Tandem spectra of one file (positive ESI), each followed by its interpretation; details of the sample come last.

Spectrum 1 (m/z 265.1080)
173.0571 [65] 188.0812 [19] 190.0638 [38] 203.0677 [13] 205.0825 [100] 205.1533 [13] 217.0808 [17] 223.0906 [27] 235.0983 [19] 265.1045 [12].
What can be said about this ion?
The ion is C14H17O5+. A better scan would help confirm this. Some main peaks are unassigned, so the spectrum may be mixed. Observed at 3.6 min.

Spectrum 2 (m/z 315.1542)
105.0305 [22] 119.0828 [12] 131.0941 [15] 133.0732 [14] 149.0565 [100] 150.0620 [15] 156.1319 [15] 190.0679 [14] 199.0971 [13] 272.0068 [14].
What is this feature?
Candidate ion formulas, none certain: C14H23N2O6+ (47% of fragment height). The first would be C14H22N2O6 as [M+H]+. If C14H23N2O6+: fragment formulas: 199.0971 C10H15O4+, 149.0565 C4H9N2O4+, 105.0305 C2H5N2O3+. Observed at 3.4 min.

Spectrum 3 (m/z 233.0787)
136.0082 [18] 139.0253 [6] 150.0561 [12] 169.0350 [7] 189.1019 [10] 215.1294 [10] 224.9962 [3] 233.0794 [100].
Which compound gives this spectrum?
Ion formula probably C11H14NaO4+. A better scan would help confirm this. Observed at 3.2 min.

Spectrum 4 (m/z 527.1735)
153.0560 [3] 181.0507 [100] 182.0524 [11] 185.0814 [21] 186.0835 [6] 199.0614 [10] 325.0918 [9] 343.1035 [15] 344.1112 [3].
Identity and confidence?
Tentatively COc1cc(C(=O)OCC2OC(Oc3cc(OC)c(OC)c(OC)c3)C(O)C(O)C2O)cc(OC)c1O or a related isomer (C24H30O13, [M+H]+). (p = 0.53). Observed at 3.2 min.
Assigned peaks: 181.0507 C9H9O4+; 185.0814 C9H13O4+; 199.0614 C9H11O5+; 325.0918 C15H17O8+; 343.1035 C15H19O9+
Possible structures for C24H30O13 [M+H]+ (probability): COc1cc(C(=O)OCC2OC(Oc3cc(OC)c(OC)c(OC)c3)C(O)C(O)C2O)cc(OC)c1O: 0.12; COc1cc(OC)c(OC2OC(COC(=O)c3cc(OC)c(O)c(OC)c3)C(O)C(O)C2O)c(OC)c1 (in silico): 0.04; none of these: 0.84

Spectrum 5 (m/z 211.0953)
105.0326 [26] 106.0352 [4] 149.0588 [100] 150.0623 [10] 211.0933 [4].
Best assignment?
[M+H]+ of C11H14O4, probably 2-(2-Hydroxyethoxy)ethyl benzoate, O=C(OCCOCCO)c1ccccc1. (p = 0.76). Observed at 3.3 min.
Assigned peaks: 105.0326 C7H5O+ benzoyl; 149.0588 C9H9O2+ (*CCOC(=O)c1ccccc1)
Possible structures for C11H14O4 [M+H]+ (probability): 2-(2-Hydroxyethoxy)ethyl benzoate, O=C(OCCOCCO)c1ccccc1: 0.76; none of these: 0.24

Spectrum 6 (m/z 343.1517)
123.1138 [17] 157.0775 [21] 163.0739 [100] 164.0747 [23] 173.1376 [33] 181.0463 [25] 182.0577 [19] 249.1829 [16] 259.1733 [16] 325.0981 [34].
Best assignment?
Ion formula probably C20H23O5+. A better scan would help confirm this. Observed at 3.5 min.

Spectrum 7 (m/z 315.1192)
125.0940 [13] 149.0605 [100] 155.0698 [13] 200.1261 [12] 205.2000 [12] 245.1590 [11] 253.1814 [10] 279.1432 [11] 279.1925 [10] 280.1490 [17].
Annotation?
C18H19O5+; most likely C18H18O5 as [M+H]+. No structure assigned. A better scan would help confirm this. (p = 0.76). Observed at 3.4 min.
Assigned peaks: 149.0605 C9H9O2+; 155.0698 C8H11O3+
Possible structures for C18H18O5 [M+H]+ (probability): Diethylene glycol dibenzoate, O=C(OCCOCCOC(=O)c1ccccc1)c1ccccc1: 0.11; COc1ccc2c(c1)OC1c3cc(OC)c(OC)cc3OCC21: 0.03; none of these: 0.86

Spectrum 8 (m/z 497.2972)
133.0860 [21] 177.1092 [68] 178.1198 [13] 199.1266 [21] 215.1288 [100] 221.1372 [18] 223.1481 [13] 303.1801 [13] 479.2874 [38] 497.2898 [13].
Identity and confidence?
Ion formula probably C23H45O11+. A better scan would help confirm this. (p = 0.82). Observed at 3.8 min.
Assigned peaks: 133.0860 C6H13O3+; 215.1288 C11H19O4+; 221.1372 C10H21O5+; 223.1481 C17H19+; 303.1801 C15H27O6+; 479.2874 C23H43O10+ loss of H2O; 497.2898 C23H45O11+ (precursor)
Possible structures for C23H44O11 [M+H]+ (probability): C#CCOCCOCCOCCOCCOCCOCCOCCOCCOCCOCCO: 0.27; none of these: 0.73

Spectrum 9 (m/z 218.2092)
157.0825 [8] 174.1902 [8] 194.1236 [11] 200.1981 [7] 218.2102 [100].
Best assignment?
The ion is C12H28NO2+. A better scan would help confirm this. Observed at 3.3 min.

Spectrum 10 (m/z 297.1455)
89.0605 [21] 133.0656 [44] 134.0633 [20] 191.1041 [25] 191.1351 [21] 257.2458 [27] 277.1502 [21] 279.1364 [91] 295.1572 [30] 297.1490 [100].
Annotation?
The ion is C19H21O3+. A better scan would help confirm this. Some main peaks are unassigned, so the spectrum may be mixed. Observed at 3.3 min.

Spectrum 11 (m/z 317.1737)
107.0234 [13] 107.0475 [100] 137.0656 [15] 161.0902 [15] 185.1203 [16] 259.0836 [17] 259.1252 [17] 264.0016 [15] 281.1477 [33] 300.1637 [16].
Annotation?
Ion formula probably C19H25O4+. Some main peaks are unassigned, so the spectrum may be mixed. Observed at 3.5 min.

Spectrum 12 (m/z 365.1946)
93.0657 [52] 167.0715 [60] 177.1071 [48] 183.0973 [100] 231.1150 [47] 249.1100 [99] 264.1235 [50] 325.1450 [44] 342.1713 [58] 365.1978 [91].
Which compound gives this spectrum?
Ion formula probably C20H29O6+. Observed at 3.7 min.

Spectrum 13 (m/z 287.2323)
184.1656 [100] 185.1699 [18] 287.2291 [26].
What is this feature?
The ion is C15H31N2O3+. A better scan would help confirm this. Some main peaks are unassigned, so the spectrum may be mixed. Observed at 3.2 min.

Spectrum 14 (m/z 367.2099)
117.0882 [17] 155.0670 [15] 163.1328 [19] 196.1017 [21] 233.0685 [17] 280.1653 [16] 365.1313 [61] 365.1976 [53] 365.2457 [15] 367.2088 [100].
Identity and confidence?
Ion formula probably C20H31O6+. A better scan would help confirm this. Some main peaks are unassigned, so the spectrum may be mixed. Observed at 3.7 min.

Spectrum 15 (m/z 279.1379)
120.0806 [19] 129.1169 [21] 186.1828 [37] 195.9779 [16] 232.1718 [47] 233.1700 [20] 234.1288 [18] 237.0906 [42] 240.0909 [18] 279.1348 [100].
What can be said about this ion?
Precursor loses C3H6 to 237.0906. Small ions: 120.0806 C8H10N+. Observed at 3.4 min.

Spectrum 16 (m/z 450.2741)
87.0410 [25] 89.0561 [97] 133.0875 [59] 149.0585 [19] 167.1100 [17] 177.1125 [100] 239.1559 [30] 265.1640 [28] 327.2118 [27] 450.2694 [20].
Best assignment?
No annotation. Observed at 3.4 min.

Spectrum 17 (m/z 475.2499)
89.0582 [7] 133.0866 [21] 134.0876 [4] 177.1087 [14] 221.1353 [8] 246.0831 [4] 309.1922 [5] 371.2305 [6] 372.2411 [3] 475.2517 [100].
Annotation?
Ion formula probably C21H40NaO10+. Another ion of the same compound would help confirm this. Observed at 3.7 min.

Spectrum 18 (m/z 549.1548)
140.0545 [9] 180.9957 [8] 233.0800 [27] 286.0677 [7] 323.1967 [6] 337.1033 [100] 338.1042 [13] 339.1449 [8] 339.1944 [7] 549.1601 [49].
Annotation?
Ion formula probably C24H30NaO13+. A better scan would help confirm this. (p = 0.79). Observed at 3.3 min.
Assigned peaks: 180.9957 C2H6NaO8+; 233.0800 C13H13O4+; 337.1033 C18H18NaO5+; 339.1449 C17H23O7+; 549.1601 C24H30NaO13+ (precursor)

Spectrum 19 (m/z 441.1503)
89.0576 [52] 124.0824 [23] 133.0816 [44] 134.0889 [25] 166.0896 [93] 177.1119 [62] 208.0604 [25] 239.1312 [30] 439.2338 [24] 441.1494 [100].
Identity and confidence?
Ion formula probably C22H26NaO8+. A better scan would help confirm this. Some main peaks are unassigned, so the spectrum may be mixed. Observed at 3.7 min.

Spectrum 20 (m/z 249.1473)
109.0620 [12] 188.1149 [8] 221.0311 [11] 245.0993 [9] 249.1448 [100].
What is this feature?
Ion formula probably C13H22NaO3+. A better scan would help confirm this. Observed at 3.5 min.

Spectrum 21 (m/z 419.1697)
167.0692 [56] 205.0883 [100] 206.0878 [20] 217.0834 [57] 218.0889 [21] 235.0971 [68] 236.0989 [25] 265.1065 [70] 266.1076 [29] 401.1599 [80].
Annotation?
The ion is C22H27O8+. Observed at 3.7 min.

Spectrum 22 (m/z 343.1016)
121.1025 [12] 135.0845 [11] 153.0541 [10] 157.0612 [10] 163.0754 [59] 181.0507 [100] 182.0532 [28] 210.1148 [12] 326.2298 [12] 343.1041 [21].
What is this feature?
C15H19O9+; most likely C15H18O9 as [M+H]+. No structure assigned. A better scan would help confirm this. (p = 0.74). Observed at 3.3 min.
Assigned peaks: 153.0541 C8H9O3+; 163.0754 C10H11O2+; 181.0507 C9H9O4+; 343.1041 C15H19O9+ (precursor)

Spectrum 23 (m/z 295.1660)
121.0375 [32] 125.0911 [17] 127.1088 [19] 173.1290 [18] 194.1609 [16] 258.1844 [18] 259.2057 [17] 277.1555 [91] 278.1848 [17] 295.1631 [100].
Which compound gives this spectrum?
Ion formula probably C15H23N2O4+. A better scan would help confirm this. Observed at 3.4 min.

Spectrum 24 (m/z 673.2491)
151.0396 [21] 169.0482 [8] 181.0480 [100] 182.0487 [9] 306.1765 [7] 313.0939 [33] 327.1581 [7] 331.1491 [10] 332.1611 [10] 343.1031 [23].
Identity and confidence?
C34H41O14+; most likely C34H40O14 as [M+H]+. No structure assigned. A better scan would help confirm this. (p = 0.82). Observed at 3.5 min.
Assigned peaks: 151.0396 C8H7O3+; 169.0482 C8H9O4+; 181.0480 C9H9O4+; 313.0939 C14H17O8+; 327.1581 C20H23O4+; 331.1491 C26H19+; 343.1031 C15H19O9+

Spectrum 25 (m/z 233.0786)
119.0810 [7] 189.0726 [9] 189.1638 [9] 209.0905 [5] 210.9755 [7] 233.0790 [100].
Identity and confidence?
Ion formula probably C11H14NaO4+. A better scan would help confirm this. Observed at 3.7 min.

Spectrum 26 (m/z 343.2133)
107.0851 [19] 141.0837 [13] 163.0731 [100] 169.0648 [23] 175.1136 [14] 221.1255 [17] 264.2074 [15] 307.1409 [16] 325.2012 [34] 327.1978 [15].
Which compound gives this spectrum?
Precursor loses H2O to 325.2012. Small ions: 107.0851 C8H11+. Observed at 3.7 min.

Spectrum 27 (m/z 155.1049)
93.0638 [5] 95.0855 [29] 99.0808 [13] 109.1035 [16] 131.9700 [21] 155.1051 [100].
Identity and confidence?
Ion formula probably C9H15O2+. A better scan would help confirm this. (p = 0.75). Observed at 3.6 min.
Assigned peaks: 95.0855 C7H11+ loss of C2H4O2; 99.0808 C6H11O+ loss of C3H4O; 155.1051 C9H15O2+ (precursor)

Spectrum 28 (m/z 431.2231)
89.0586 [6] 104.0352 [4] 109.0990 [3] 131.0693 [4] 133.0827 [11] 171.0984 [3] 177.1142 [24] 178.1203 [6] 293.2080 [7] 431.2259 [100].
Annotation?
Ion formula probably C19H36NaO9+. Another ion of the same compound would help confirm this. Observed at 3.7 min.

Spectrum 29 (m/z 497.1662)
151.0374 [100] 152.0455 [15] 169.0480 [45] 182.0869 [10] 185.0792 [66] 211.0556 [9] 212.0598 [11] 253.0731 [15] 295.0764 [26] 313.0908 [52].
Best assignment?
Tentatively COc1cc(C(=O)OCC2OC(Oc3cc(OC)c(OC)c(OC)c3)C(O)C(O)C2O)ccc1O or a related isomer (C23H28O12, [M+H]+). Likely class: Tannins. (p = 0.52). Observed at 3.3 min.
Assigned peaks: 151.0374 C8H7O3+; 169.0480 C8H9O4+; 185.0792 C9H13O4+; 313.0908 C14H17O8+
Possible structures for C23H28O12 [M+H]+ (probability): COc1cc(C(=O)OCC2OC(Oc3cc(OC)c(OC)c(OC)c3)C(O)C(O)C2O)ccc1O: 0.44; none of these: 0.56

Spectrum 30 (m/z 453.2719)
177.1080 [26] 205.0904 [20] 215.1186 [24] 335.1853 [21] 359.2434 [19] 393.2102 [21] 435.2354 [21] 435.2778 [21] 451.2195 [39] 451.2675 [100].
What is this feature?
Ion formula probably C21H41O10+. A better scan would help confirm this. Some main peaks are unassigned, so the spectrum may be mixed. Observed at 3.8 min.

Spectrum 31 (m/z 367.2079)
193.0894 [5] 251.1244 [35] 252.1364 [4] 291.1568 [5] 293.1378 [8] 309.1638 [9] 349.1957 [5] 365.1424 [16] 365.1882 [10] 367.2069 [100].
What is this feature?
Ion formula probably C18H32NaO6+. (p = 0.61). Observed at 3.4 min.
Assigned peaks: 251.1244 C12H20NaO4+; 293.1378 C14H22NaO5+ loss of C4H10O; 349.1957 C18H30NaO5+ loss of H2O; 367.2069 C18H32NaO6+ (precursor)

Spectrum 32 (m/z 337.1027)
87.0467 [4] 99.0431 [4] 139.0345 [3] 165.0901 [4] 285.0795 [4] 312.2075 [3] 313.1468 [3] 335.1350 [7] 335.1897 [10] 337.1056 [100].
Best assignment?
Ion formula probably C18H18NaO5+. Another ion of the same compound would help confirm this. Observed at 3.7 min.

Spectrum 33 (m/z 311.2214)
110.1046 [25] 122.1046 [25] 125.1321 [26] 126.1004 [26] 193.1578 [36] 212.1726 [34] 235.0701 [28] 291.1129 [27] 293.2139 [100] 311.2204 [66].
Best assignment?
The ion is C18H31O4+. A better scan would help confirm this. Some main peaks are unassigned, so the spectrum may be mixed. Observed at 3.7 min.

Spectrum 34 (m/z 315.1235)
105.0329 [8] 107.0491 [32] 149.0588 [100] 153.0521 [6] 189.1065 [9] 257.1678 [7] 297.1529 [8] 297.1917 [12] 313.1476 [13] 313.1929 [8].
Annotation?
Ion formula probably C18H19O5+. (p = 0.57). Observed at 3.5 min.
Assigned peaks: 105.0329 C7H5O+; 107.0491 C7H7O+; 149.0588 C9H9O2+

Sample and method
Organism or sample type: Homo sapiens
Mass spectrometer: maXis
Preparation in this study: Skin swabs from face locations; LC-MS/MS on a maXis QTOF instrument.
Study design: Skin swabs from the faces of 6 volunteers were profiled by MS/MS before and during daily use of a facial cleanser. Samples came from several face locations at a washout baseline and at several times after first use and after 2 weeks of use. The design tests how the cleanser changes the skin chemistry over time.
Material: facial skin swab
Treatment: Colgate facial cleanser
Time: day 1, 4 hours after first use
Project: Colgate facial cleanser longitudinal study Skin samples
